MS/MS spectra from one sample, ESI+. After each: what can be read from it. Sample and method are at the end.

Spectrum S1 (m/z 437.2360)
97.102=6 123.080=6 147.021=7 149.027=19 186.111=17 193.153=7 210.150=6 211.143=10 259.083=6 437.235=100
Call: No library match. No confident formula. Low-mass fragments fit 97.102 C7H13+. Retention 9.6 min.

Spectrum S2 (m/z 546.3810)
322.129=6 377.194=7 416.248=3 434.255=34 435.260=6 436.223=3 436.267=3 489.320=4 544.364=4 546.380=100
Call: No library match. Ranked ion formulas (unconfirmed): C32H52NO6+ (84% of fragment height). Retention 8.7 min.

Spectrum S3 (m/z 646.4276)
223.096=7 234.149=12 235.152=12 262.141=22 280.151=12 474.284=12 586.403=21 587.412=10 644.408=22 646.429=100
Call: Best ion formula, uncertain: C35H61NNaO8+. A better scan would help confirm this. Retention 9.3 min.
Peaks:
  235.152 C11H23O5+
  474.284 C25H41NNaO6+
  586.403 C33H57NNaO6+
  646.429 C35H61NNaO8+ (precursor)

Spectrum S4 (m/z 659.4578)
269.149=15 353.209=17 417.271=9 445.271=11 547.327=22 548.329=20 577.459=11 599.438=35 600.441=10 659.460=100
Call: C36H64N2NaO7+; most likely C36H64N2O7 as [M+Na]+. No structure assigned. A better scan would help confirm this. Retention 9.5 min.
Peaks:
  445.271 C23H38N2NaO5+
  599.438 C34H60N2NaO5+
  659.460 C36H64N2NaO7+ (precursor)

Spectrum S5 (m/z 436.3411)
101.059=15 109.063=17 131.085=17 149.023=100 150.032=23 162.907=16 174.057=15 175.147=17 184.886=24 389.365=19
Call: Best ion formula, uncertain: C26H46NO4+. A better scan would help confirm this. Some main peaks are unassigned, so the spectrum may be mixed. Retention 9.5 min.

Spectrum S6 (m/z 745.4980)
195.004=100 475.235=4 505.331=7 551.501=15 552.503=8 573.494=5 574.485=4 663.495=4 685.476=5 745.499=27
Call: C38H75NaO10P+; most likely C38H75O10P as [M+Na]+. No structure assigned. Retention 9.5 min.
Peaks:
  573.494 C37H65O4+
  685.476 C36H71NaO8P+
  745.499 C38H75NaO10P+ (precursor)

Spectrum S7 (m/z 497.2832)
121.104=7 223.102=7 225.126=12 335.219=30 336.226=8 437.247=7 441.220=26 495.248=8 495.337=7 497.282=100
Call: Best ion formula, uncertain: C28H43NaO4P+. Another ion of the same compound would help confirm this. Retention 8.6 min.

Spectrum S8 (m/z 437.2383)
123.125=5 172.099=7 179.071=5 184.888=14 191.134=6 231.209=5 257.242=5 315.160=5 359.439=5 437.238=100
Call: Best ion formula, uncertain: C21H33N4O6+. This spectrum alone may not be enough to confirm it. Retention 8.9 min.

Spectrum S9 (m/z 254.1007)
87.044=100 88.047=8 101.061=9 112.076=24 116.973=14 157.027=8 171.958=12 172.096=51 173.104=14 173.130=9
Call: C10H17NNaO5+; most likely C10H17NO5 as [M+Na]+. No structure assigned. A better scan would help confirm this. Retention 11.3 min.
Structure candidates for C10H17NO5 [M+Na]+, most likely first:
  2-[acetyl(2-acetyloxyethyl)amino]ethyl acetate, CC(=O)OCCN(CCOC(C)=O)C(C)=O, p=37%
  something else, p=63%
Peaks:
  87.044 C4H7O2+
  101.061 C5H9O2+
  112.076 C6H10NO+

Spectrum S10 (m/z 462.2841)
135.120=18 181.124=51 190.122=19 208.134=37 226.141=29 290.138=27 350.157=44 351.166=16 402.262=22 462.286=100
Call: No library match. No confident formula. Precursor loses C2H4O2 to 402.262. Retention 7.6 min.

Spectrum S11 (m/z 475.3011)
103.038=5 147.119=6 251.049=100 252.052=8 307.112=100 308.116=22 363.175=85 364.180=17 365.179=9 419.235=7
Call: C28H44O4P+; most likely C28H43O4P as [M+H]+. No structure assigned. Retention 8.7 min.
Structure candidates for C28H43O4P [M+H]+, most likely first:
  bis(2,4-ditert-butylphenyl) hydrogen phosphate, CC(C)(C)c1ccc(OP(=O)(O)Oc2ccc(C(C)(C)C)cc2C(C)(C)C)c(C(C)(C)C)c1, p=30%
  bis(2,6-ditert-butylphenyl) hydrogen phosphate, CC(C)(C)c1cccc(C(C)(C)C)c1OP(=O)(O)Oc1c(C(C)(C)C)cccc1C(C)(C)C, p=7%
  CC(C)(C)CC(C)(C)c1ccc(OP(=O)(O)Oc2ccc(C(C)(C)CC(C)(C)C)cc2)cc1, p=4%
  bis(3,5-ditert-butylphenyl) hydrogen phosphate, CC(C)(C)c1cc(OP(=O)(O)Oc2cc(C(C)(C)C)cc(C(C)(C)C)c2)cc(C(C)(C)C)c1, p=3%
  something else, p=56%
Peaks:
  147.119 C11H15+
  307.112 C16H20O4P+
  363.175 C20H28O4P+
  419.235 C24H36O4P+

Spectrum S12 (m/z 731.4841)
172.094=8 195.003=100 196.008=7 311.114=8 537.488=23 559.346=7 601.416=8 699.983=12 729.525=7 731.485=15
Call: Best ion formula, uncertain: C37H73NaO10P+. Retention 9.0 min.
Peaks:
  195.003 C3H9NaO6P+
  731.485 C37H73NaO10P+ (precursor)

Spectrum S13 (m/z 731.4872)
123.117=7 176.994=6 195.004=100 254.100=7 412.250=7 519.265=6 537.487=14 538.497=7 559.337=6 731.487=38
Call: Best ion formula, uncertain: C37H73NaO10P+. Retention 8.8 min.
Peaks:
  123.117 C9H15+
  519.265 C23H45NaO9P+
  559.337 C27H53NaO8P+
  731.487 C37H73NaO10P+ (precursor)

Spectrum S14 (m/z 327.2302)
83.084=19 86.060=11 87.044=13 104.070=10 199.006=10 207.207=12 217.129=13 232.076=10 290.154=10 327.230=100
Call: Best ion formula, uncertain: C22H31O2+. A better scan would help confirm this. Retention 7.3 min.

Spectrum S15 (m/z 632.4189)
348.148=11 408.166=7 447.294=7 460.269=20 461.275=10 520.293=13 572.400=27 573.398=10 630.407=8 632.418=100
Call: Best ion formula, uncertain: C34H59NNaO8+. A better scan would help confirm this. Retention 8.7 min.
Peaks:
  408.166 C18H27NNaO8+
  460.269 C24H39NNaO6+
  520.293 C26H43NNaO8+
  572.400 C34H54NO6+
  632.418 C34H59NNaO8+ (precursor)

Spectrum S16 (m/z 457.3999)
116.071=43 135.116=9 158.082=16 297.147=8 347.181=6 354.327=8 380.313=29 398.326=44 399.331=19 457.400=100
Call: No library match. Ranked ion formulas (unconfirmed): C26H53N2O4+ (66% of fragment height). Precursor loses C3H9N to 398.326. Low-mass fragments fit 116.071 C5H10NO2+. Retention 6.4 min.

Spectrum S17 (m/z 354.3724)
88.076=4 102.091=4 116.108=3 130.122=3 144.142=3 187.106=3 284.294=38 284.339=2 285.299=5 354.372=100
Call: Likely amylamine-C18:0, CCCCCCCCCCCCCCCCCC(=O)NCCCCC or a close isomer (C23H47NO, [M+H]+). Likely class: Fatty Acyls. Retention 9.9 min.
Structure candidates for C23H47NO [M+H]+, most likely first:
  amylamine-C18:0, CCCCCCCCCCCCCCCCCC(=O)NCCCCC, p=15%
  N-(3-methylbutyl)octadecanamide, CCCCCCCCCCCCCCCCCC(=O)NCCC(C)C, p=12%
  something else, p=73%
Peaks:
  88.076 C4H10NO+
  102.091 C5H12NO+
  116.108 C6H14NO+
  130.122 C7H16NO+
  284.294 C18H38NO+
  354.372 C23H48NO+ (precursor)

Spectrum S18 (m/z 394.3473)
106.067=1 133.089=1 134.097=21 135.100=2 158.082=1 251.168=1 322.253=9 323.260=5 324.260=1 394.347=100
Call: Tentatively DODPA, CC(C)(C)CC(C)(C)c1ccc(Nc2ccc(C(C)(C)CC(C)(C)C)cc2)cc1 (C28H43N, [M+H]+). Retention 10.2 min.
Structure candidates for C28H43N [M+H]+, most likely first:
  DODPA, CC(C)(C)CC(C)(C)c1ccc(Nc2ccc(C(C)(C)CC(C)(C)C)cc2)cc1, p=70%
  CCCCCC(C)(C)c1ccc(Nc2ccc(C(C)(C)CCCCC)cc2)cc1, p=12%
  CCC(C)(C)C(C)(C)c1ccc(Nc2ccc(C(C)(C)C(C)(C)CC)cc2)cc1, p=4%
  something else, p=14%
Peaks:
  106.067 C7H8N+
  134.097 C9H12N+
  322.253 C23H32N+
  394.347 C28H44N+ (precursor)

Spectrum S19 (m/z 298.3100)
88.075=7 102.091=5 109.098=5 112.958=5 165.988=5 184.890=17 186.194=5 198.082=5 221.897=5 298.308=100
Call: Best ion formula, uncertain: C19H40NO+. Retention 9.1 min.

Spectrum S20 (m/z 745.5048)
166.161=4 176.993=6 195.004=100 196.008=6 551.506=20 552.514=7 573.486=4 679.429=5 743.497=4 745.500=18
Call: Best ion formula, uncertain: C38H75NaO10P+. Likely class: Glycerophospholipids. Retention 8.3 min.

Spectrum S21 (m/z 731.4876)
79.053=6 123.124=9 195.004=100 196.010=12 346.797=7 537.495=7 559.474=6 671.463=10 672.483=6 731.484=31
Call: Best ion formula, uncertain: C37H73NaO10P+. Retention 8.9 min.
Peaks:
  671.463 C35H69NaO8P+
  731.484 C37H73NaO10P+ (precursor)

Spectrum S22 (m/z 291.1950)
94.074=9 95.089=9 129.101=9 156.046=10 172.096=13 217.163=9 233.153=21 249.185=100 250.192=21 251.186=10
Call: Best ion formula, uncertain: C18H27O3+. Retention 6.5 min.
Structure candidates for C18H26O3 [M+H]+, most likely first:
  Inocoterone acetate, CCC1=C2CCC3(C)C(OC(C)=O)CCC3C2CCC1=O, p=46%
  something else, p=54%
Peaks:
  233.153 C15H21O2+
  249.185 C16H25O2+

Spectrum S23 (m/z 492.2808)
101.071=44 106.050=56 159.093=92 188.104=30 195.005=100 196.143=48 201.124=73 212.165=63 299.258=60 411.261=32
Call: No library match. No confident formula. Low-mass fragments fit 101.071 C4H9N2O+. Retention 6.5 min.

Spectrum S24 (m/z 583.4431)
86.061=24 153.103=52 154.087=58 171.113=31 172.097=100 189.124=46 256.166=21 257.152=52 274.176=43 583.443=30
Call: C31H59N4O6+; most likely C31H58N4O6 as [M+H]+. No structure assigned. Retention 6.4 min.
Structure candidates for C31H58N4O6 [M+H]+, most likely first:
  CCCCCCCCCCCCCCC(=O)NCCCC(=O)NCCCC(=O)NCCCC(=O)NCCCC(=O)O (in silico), p=12%
  something else, p=88%
Peaks:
  86.061 C4H8NO+
  153.103 C8H13N2O+
  154.087 C8H12NO2+
  171.113 C8H15N2O2+
  172.097 C8H14NO3+
  189.124 C8H17N2O3+
  256.166 C12H22N3O3+
  274.176 C12H24N3O4+
  583.443 C31H59N4O6+ (precursor)

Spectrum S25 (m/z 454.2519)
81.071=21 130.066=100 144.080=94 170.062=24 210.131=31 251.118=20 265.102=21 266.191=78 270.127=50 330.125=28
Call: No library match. Ranked ion formulas (unconfirmed): C26H36N3O2S+ (96% of fragment height). Low-mass fragments fit 81.071 C6H9+. Retention 6.9 min.

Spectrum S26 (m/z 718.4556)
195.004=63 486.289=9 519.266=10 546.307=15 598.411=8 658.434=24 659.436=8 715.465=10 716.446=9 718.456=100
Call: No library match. No confident formula. Precursor loses C2H4O2 to 658.434. Retention 8.7 min.

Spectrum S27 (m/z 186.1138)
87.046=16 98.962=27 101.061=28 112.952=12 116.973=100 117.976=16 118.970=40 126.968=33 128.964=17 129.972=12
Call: Best ion formula, uncertain: C9H16NO3+. This spectrum alone may not be enough to confirm it. Some main peaks are unassigned, so the spectrum may be mixed. Retention 11.8 min.

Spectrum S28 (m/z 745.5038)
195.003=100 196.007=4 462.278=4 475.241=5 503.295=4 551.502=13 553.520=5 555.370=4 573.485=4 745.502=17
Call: Best ion formula, uncertain: C38H75NaO10P+. Retention 7.8 min.
Peaks:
  475.241 C21H41NaO8P+
  553.520 C35H69O4+
  555.370 C27H56O9P+
  745.502 C38H75NaO10P+ (precursor)

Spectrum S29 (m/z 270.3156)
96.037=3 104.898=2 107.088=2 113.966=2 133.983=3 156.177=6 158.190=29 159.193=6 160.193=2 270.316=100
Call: Best ion formula, uncertain: C18H40N+. Likely class: Organonitrogen compounds. Retention 6.2 min.
Peaks:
  156.177 C10H22N+
  158.190 C10H24N+
  270.316 C18H40N+ (precursor)

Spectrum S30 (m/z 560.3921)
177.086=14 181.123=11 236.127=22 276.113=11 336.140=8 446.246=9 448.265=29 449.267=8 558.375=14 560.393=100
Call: Best ion formula, uncertain: C31H55NNaO6+. A better scan would help confirm this. Retention 9.3 min.
Peaks:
  181.123 C11H17O2+
  336.140 C15H23NNaO6+
  446.246 C23H37NNaO6+
  448.265 C23H39NNaO6+
  560.393 C31H55NNaO6+ (precursor)

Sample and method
Source given for the study: environmental samples
Acquired on: maXis
Preparation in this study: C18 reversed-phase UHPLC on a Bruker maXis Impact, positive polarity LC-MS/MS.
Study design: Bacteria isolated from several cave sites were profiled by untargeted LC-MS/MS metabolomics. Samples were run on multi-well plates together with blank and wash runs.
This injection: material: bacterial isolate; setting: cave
Dataset: Cave Bacteria Metabolic Profiling
MassIVE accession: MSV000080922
